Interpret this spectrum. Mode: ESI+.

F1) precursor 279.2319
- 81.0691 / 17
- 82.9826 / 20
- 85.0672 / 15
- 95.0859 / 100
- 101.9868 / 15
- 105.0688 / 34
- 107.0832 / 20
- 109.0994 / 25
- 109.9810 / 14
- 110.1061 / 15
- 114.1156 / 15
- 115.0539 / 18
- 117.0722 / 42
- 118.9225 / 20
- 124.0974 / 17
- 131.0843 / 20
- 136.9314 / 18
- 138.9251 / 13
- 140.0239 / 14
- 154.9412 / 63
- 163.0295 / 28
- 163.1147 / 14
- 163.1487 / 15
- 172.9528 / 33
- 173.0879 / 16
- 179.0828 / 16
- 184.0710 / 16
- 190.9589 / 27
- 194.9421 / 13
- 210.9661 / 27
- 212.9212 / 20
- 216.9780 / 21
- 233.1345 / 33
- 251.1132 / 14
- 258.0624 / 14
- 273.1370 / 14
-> Best ion formula, uncertain: C18H31O2+. Some main peaks are unassigned, so the spectrum may be mixed. Retention 402 s.

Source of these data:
Organism: Homo sapiens
Instrument: maXis
Preparation in this study: Breast milk extracted with different solvents; C18 reversed-phase UHPLC, Bruker maXis Impact, positive mode LC-MS/MS.
Sample metadata: material: breast milk; method: C18 RP-UHPLC, positive mode, maXis Impact
Project: Breast Milk metabolomics - Solvent Screen
Tags: Breast Milk
MassIVE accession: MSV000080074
